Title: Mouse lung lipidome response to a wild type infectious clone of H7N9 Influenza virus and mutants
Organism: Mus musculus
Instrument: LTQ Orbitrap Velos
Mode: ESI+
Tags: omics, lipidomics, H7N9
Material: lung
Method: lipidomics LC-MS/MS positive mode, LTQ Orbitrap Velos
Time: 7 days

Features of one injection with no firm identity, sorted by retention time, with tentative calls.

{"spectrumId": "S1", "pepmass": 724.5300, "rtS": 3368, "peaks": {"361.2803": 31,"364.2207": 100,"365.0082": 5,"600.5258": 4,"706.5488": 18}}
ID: Ion formula probably C41H75NO7P+. This scan alone may not settle the call.

{"spectrumId": "S2", "pepmass": 776.5554, "precursorCharge": "1+", "rtS": 3374, "peaks": {"184.0038": 19,"361.3071": 2,"364.2531": 9,"385.2943": 8,"387.3038": 30,"388.2770": 5,"389.4377": 2,"390.2784": 100,"391.3179": 3,"392.2863": 23,"413.3185": 5,"416.2961": [13, "C29H38NO+"],"635.5663": 9,"716.5542": 7,"717.5858": 6,"732.4154": 2,"758.6224": 31}}
ID: Ion formula probably C45H79NO7P+.

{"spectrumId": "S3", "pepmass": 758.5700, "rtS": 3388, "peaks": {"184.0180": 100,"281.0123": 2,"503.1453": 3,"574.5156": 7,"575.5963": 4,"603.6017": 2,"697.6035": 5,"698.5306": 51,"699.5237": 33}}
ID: Ion formula probably C42H81NO8P+. This scan alone may not settle the call. Some main peaks are unassigned, so the spectrum may be mixed.

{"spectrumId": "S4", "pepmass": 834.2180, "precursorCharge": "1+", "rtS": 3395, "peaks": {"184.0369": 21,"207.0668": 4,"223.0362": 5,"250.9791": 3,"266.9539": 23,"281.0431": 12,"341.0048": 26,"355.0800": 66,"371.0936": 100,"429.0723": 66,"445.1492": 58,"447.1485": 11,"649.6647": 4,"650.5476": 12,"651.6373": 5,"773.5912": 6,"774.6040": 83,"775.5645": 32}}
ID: Likely siloxane background ion. This scan alone may not settle the call.

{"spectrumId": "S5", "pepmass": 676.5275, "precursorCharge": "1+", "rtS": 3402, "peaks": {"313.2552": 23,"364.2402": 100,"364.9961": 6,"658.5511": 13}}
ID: Ion formula probably C37H75NO7P+. Likely class: Glycerophospholipids. This scan alone may not settle the call.

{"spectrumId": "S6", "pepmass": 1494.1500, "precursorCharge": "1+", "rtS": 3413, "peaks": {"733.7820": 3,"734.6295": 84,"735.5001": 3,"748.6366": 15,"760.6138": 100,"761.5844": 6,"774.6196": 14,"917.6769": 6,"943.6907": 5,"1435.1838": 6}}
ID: Ion formula probably C80H164N2NaO16P2+. This ion alone may not settle the call. Some main peaks are unassigned, so the spectrum may be mixed.

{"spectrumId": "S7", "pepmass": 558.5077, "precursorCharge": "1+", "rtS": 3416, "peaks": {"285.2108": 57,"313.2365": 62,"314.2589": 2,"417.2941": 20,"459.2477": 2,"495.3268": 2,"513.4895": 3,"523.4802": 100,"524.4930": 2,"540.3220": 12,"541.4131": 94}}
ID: Ion formula probably C33H68NO5+. This scan alone may not settle the call. Some main peaks are unassigned, so the spectrum may be mixed.

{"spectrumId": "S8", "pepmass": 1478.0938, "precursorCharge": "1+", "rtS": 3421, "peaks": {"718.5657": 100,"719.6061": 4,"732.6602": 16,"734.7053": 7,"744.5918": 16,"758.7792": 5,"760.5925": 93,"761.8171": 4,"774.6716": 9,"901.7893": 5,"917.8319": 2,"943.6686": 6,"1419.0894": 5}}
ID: The ion is C82H156N2NaO14P2+. This ion alone may not settle the call. Some main peaks are unassigned, so the spectrum may be mixed.

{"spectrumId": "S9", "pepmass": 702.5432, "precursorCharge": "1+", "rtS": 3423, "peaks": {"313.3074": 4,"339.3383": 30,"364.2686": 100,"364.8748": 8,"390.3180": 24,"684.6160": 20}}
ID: Ion formula probably C39H77NO7P+.

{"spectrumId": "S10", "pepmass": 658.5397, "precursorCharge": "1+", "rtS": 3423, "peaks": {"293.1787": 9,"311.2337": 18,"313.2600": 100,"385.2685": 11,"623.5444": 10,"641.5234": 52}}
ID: The ion is C41H72NO5+. Likely class: Glycerolipids. This scan alone may not settle the call.

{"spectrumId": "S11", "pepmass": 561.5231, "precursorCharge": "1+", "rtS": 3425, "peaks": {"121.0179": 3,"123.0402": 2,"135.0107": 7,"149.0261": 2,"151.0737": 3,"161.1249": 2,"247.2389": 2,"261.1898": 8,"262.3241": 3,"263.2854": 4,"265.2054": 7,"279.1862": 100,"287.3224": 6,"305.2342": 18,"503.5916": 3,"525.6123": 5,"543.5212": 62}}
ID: Ion formula probably C37H69O3+. This scan alone may not settle the call. Some main peaks are unassigned, so the spectrum may be mixed.

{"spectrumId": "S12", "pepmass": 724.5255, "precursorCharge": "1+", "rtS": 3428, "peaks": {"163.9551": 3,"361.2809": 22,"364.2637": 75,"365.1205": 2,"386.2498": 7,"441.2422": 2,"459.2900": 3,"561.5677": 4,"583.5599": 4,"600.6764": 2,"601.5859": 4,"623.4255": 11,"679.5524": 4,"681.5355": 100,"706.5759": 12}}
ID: The ion is C41H75NO7P+. Some main peaks are unassigned, so the spectrum may be mixed.

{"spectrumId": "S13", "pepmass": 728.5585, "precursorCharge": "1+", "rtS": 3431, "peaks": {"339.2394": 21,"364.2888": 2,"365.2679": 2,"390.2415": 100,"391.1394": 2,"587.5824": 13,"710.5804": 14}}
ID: Likely formula C41H78NO7P ([M+H]+, ion C41H79NO7P+). Likely class: Glycerophospholipids. This scan alone may not settle the call.

{"spectrumId": "S14", "pepmass": 776.5585, "precursorCharge": "1+", "rtS": 3434, "peaks": {"385.3232": 37,"392.2954": [100, "C27H38NO+"],"392.9911": 6,"635.5994": 3,"733.5836": 2,"758.6095": 15}}
ID: Ion formula probably C45H79NO7P+. Likely class: Glycerophospholipids.

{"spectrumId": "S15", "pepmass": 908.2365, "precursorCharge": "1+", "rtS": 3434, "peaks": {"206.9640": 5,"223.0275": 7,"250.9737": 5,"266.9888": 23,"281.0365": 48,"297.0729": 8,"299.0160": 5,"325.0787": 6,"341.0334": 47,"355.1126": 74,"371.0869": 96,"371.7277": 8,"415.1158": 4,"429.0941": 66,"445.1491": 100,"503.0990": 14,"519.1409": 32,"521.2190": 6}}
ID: Likely siloxane background ion. This scan alone may not settle the call.

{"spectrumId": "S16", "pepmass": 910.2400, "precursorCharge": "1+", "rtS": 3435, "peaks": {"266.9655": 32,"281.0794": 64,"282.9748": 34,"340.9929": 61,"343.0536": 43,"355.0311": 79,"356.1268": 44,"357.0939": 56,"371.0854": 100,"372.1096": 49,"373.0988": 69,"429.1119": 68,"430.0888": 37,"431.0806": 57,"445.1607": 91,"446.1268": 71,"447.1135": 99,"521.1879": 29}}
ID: Likely siloxane background ion. This scan alone may not settle the call.

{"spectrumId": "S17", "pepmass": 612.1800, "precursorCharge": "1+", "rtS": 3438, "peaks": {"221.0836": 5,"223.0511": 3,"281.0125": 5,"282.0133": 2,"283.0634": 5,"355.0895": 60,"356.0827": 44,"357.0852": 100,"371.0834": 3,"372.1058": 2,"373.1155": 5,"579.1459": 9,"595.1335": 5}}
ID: Likely siloxane background ion. This scan alone may not settle the call.

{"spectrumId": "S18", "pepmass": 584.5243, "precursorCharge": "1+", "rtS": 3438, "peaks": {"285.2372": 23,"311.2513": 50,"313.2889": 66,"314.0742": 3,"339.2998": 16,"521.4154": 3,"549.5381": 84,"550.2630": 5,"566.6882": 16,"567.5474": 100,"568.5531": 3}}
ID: Ion formula probably C35H70NO5+. Some main peaks are unassigned, so the spectrum may be mixed.

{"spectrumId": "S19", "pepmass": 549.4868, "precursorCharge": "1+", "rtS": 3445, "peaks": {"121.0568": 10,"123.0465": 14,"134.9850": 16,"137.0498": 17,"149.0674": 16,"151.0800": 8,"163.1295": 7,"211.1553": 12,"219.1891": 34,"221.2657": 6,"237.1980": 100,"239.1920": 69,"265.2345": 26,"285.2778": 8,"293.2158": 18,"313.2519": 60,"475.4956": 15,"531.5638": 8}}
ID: The ion is C35H65O4+. This scan alone may not settle the call.

{"spectrumId": "S20", "pepmass": 663.4525, "precursorCharge": "1+", "rtS": 3445, "peaks": {"439.2034": [14, "C26H32O4P+"],"495.2662": [100, "C30H40O4P+"],"551.3285": [63, "C34H48O4P+"],"607.3913": [15, "C38H56O4P+ (loss of C4H8)"]}}
ID: [M+H]+ of C42H63O4P, probably Tris(2,4-di-tert-butylphenyl)phosphate, CC(C)(C)c1ccc(OP(=O)(Oc2ccc(C(C)(C)C)cc2C(C)(C)C)Oc2ccc(C(C)(C)C)cc2C(C)(C)C)c(C(C)(C)C)c1. Likely class: Organic phosphoric acids and derivatives.
Possible structures for C42H63O4P [M+H]+ (probability): Tris(2,4-di-tert-butylphenyl)phosphate, CC(C)(C)c1ccc(OP(=O)(Oc2ccc(C(C)(C)C)cc2C(C)(C)C)Oc2ccc(C(C)(C)C)cc2C(C)(C)C)c(C(C)(C)C)c1, p=80%; tris(3,5-ditert-butylphenyl) phosphate, CC(C)(C)c1cc(OP(=O)(Oc2cc(C(C)(C)C)cc(C(C)(C)C)c2)Oc2cc(C(C)(C)C)cc(C(C)(C)C)c2)cc(C(C)(C)C)c1, p=4%; other, p=16%

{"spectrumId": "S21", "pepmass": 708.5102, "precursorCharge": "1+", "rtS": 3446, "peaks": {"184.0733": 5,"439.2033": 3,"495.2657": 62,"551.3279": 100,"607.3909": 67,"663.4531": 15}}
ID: Mass differences fit C2H7N to 663.4531. Candidate ion formulas, none certain: C44H71NO4P+, score 0.11. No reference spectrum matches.

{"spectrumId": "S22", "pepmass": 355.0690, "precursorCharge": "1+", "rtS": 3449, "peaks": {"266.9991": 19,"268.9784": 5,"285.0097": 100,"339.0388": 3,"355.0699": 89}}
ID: Likely siloxane background ion.

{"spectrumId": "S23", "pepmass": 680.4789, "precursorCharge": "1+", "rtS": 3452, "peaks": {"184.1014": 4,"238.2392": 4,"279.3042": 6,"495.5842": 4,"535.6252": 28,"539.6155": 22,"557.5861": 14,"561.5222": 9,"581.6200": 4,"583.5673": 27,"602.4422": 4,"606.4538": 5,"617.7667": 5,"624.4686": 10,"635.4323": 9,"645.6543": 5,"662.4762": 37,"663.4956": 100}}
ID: Ion formula probably C42H67NO4P+. This ion alone may not settle the call. Some main peaks are unassigned, so the spectrum may be mixed.

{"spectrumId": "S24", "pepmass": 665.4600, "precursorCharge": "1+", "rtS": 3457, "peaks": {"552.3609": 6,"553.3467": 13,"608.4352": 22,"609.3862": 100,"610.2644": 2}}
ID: Ion formula probably C42H64O4P+. The selected precursor is its M+2 isotope peak.

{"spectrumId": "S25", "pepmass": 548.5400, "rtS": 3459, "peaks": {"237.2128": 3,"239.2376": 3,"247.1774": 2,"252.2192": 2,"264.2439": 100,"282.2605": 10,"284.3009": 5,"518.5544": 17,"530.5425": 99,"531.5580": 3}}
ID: The ion is C36H70NO2+. This scan alone may not settle the call. Some main peaks are unassigned, so the spectrum may be mixed.
